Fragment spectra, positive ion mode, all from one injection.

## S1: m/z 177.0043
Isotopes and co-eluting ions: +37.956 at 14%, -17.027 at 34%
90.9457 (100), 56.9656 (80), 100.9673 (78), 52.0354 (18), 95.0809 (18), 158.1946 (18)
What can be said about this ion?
Reads as inorganic or metal-containing ion. Estimated probability 0.65. Elutes at 22.5 min. CE 20.

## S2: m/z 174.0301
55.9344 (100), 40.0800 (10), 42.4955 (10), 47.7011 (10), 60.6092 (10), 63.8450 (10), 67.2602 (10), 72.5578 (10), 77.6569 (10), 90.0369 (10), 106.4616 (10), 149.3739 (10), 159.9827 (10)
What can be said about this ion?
Best ion formula, uncertain: C5H8N3O2S+. A better scan would help confirm this. Much of the strong signal is not assigned to this ion. Elutes at 22.5 min. CE 20.

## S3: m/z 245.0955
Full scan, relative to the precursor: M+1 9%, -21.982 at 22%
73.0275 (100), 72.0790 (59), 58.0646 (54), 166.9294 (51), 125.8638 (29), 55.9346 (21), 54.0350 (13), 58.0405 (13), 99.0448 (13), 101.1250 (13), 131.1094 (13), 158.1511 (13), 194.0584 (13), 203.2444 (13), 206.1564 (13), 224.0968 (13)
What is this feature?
Small ions: 73.0275 C3H5O2+, 72.0790 C4H10N+, 58.0646 C3H8N+, 54.0350 C3H4N+. Elutes at 22.5 min. CE 20.

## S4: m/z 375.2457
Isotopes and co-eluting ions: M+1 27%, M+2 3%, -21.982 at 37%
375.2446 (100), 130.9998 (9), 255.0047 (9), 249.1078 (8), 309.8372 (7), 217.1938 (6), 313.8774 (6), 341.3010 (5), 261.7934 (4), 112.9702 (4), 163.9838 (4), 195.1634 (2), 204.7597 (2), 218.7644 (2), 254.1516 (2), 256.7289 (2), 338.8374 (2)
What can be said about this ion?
Best ion formula, uncertain: C21H36NaO4+. This ion alone may not settle the call. Elutes at 22.5 min. CE 20.

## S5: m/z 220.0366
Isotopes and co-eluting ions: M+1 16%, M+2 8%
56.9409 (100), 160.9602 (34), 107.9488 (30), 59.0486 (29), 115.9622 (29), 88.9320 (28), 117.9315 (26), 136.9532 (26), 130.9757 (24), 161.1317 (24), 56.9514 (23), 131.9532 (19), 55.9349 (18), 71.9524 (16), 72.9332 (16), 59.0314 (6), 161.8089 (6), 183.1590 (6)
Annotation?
Reads as inorganic or metal-containing ion. Estimated probability 0.65. Elutes at 22.6 min. CE 20.

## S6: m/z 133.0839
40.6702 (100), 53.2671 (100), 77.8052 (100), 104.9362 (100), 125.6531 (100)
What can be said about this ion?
Best ion formula, uncertain: C6H13O3+. A better scan would help confirm this. Much of the strong signal is not assigned to this ion. Elutes at 22.6 min. CE 20.

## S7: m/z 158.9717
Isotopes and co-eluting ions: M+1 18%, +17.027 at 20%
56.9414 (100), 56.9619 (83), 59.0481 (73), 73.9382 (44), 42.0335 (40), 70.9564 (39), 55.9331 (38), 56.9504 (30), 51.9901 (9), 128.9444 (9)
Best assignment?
Reads as inorganic or metal-containing ion. Estimated probability 0.80. Elutes at 22.6 min. CE 20.

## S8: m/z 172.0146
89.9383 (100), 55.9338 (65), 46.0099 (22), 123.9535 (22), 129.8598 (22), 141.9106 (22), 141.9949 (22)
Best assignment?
Reads as inorganic or metal-containing ion. Estimated probability 0.65. Elutes at 22.6 min. CE 20.

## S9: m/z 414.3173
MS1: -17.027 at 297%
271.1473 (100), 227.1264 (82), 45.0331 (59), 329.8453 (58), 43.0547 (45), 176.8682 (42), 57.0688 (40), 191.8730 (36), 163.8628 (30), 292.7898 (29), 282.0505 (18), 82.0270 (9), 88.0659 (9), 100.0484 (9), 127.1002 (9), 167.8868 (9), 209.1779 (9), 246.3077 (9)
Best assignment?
Small ions: 100.0484 C3H6N3O+, 57.0688 C4H9+, 45.0331 C2H5O+, 43.0547 C3H7+. Elutes at 22.6 min. CE 20.

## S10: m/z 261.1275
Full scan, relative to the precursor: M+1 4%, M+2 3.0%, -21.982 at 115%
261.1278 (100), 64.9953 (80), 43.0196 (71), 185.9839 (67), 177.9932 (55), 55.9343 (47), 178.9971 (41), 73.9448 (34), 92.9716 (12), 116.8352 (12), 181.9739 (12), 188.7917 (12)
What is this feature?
Best ion formula, uncertain: C10H22NaO6+. This ion alone may not settle the call. Much of the strong signal is not assigned to this ion. Elutes at 22.6 min. CE 20.

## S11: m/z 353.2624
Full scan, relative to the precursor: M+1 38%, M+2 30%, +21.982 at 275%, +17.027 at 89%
45.0324 (100, C2H5O+), 45.0410 (65), 61.0392 (57), 123.9080 (52), 261.8816 (48), 311.0689 (44), 69.0689 (43, C5H9+), 53.0379 (41, C4H5+), 57.0678 (40, C4H9+), 73.0272 (39, C3H5O2+), 165.0898 (27, C10H13O2+), 247.9265 (25), 46.0163 (9), 55.9522 (9), 78.9587 (9), 107.9621 (9), 265.2500 (9, C18H33O+ loss of C3H4O3), 312.2041 (9)
Which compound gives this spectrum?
Best ion formula, uncertain: C21H37O4+. This ion alone may not settle the call. Estimated probability 0.55. Elutes at 22.6 min. CE 20.

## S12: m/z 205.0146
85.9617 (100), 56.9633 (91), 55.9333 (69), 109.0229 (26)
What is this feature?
Reads as inorganic or metal-containing ion. Estimated probability 0.65. Elutes at 22.6 min. CE 20.

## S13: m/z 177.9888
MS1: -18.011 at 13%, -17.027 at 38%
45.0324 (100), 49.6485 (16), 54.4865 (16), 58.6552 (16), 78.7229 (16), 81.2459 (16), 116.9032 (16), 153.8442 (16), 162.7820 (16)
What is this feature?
Reads as inorganic or metal-containing ion. A better scan would help confirm this. Estimated probability 0.78. Elutes at 22.6 min. CE 20.

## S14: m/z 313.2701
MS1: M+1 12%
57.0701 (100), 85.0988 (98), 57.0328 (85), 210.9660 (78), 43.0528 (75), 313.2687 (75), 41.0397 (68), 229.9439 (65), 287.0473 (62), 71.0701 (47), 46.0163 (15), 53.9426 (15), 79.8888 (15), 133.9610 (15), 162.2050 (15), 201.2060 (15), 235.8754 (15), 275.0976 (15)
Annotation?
Best ion formula, uncertain: C19H37O3+. A better scan would help confirm this. Elutes at 22.7 min. CE 20.

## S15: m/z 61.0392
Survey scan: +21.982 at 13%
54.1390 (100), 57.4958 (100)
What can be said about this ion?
Best ion formula, uncertain: CH5N2O+. A better scan would help confirm this. Much of the strong signal is not assigned to this ion. Elutes at 22.7 min. CE 20.

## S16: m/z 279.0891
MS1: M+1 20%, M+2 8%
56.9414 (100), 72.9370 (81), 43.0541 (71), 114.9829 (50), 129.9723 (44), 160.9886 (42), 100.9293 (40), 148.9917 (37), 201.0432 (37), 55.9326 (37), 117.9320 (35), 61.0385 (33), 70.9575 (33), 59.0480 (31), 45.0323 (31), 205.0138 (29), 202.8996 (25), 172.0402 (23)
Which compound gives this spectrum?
Precursor loses C6H6 to 201.0432. Small ions: 59.0480 C3H7O+, 45.0323 C2H5O+, 43.0541 C3H7+. Elutes at 22.7 min. CE 20.

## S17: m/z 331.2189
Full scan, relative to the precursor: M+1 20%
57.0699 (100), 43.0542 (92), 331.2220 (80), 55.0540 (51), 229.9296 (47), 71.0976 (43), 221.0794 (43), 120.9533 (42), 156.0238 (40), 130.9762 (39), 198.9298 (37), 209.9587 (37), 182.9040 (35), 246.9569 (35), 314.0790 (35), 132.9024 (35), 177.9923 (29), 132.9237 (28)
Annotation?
Small ions: 57.0699 C4H9+, 55.0540 C4H7+, 43.0542 C3H7+. Elutes at 22.7 min. CE 20.

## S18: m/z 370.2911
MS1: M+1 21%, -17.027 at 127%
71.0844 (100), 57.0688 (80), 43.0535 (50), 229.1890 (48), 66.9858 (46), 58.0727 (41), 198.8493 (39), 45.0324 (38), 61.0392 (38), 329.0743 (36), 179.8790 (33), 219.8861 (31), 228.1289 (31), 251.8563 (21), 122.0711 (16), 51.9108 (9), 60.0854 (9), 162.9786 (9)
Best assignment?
Best ion formula, uncertain: C21H40NO4+. A better scan would help confirm this. Much of the strong signal is not assigned to this ion. Elutes at 22.7 min. CE 20.

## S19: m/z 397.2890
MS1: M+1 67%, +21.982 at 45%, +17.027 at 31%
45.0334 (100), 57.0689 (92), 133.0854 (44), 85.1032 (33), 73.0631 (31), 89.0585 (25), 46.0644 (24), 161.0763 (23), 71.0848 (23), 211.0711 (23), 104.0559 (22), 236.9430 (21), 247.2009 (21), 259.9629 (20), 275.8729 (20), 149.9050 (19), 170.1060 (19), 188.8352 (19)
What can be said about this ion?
Small ions: 89.0585 C4H9O2+, 71.0848 C5H11+, 57.0689 C4H9+, 46.0644 C2H8N+, 45.0334 C2H5O+. Commonly read as 89.0585 (polyethylene glycol unit), though other structures fit. Elutes at 22.8 min. CE 20.

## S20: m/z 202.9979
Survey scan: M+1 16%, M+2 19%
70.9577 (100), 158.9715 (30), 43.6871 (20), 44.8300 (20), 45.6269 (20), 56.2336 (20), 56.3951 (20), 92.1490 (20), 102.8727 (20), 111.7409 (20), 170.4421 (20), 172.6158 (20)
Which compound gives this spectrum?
Reads as inorganic or metal-containing ion. A better scan would help confirm this. Estimated probability 0.78. Elutes at 22.8 min. CE 20.

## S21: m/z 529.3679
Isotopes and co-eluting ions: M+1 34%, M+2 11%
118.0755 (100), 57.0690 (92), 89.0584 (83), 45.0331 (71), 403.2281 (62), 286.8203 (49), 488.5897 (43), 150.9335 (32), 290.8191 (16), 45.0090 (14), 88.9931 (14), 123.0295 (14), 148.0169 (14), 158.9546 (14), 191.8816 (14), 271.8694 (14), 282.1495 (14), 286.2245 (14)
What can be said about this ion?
Small ions: 89.0584 C4H9O2+, 57.0690 C4H9+, 45.0331 C2H5O+. Commonly read as 89.0584 (polyethylene glycol unit), though other structures fit. Candidate ion formulas, none certain: C29H53O8+ 0.21. Elutes at 22.8 min. CE 20.

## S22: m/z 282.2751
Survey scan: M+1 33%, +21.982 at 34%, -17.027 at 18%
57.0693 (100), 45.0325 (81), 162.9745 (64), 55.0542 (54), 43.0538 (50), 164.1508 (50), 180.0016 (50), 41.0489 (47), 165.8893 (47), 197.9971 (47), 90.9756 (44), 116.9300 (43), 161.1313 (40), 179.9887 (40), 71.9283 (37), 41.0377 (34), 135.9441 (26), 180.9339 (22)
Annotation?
Ion formula C18H36NO+; adduct and structure open. A better scan would help confirm this. Much of the strong signal is not assigned to this ion. Elutes at 22.8 min. CE 20.

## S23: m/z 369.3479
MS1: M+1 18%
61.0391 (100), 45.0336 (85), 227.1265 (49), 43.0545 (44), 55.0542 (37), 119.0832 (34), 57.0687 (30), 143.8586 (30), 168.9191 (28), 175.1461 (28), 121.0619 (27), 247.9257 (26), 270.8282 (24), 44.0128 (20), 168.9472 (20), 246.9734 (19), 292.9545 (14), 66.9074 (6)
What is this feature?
Small ions: 57.0687 C4H9+, 55.0542 C4H7+, 45.0336 C2H5O+, 43.0545 C3H7+. Elutes at 22.8 min. CE 20.

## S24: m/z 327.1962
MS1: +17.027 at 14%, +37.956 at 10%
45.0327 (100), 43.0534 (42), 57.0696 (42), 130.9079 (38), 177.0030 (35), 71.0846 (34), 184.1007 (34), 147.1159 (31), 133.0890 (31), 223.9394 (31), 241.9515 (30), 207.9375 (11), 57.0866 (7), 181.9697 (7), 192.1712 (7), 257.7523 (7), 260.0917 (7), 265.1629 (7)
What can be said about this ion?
Small ions: 71.0846 C5H11+, 57.0696 C4H9+, 45.0327 C2H5O+, 43.0534 C3H7+. Elutes at 22.9 min. CE 20.

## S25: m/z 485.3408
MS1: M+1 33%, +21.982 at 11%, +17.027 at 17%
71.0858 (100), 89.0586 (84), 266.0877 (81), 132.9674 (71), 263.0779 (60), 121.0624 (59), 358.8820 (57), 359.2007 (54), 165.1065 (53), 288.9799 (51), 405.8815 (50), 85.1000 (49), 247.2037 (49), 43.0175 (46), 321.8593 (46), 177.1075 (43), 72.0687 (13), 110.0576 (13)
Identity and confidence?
Small ions: 89.0586 C4H9O2+, 85.1000 C6H13+, 71.0858 C5H11+, 43.0175 C2H3O+. Commonly read as 89.0586 (polyethylene glycol unit), though other structures fit. Elutes at 22.9 min. CE 20.

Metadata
Sample origin: Homo sapiens
Instrument: Bruker TIMS tof MS
Preparation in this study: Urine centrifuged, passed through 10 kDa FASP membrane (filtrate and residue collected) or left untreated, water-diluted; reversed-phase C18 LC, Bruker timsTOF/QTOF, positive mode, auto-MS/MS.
Sample metadata: extract: FASP filtrate; material: urine; chromatography: Reversed phase; Bruker Intensity Solo 1.8 C18-2 (2.1 × 100 mm 1.8 μm 90 Å); factor: Metabolite peak Area; sample source: Urine
Study: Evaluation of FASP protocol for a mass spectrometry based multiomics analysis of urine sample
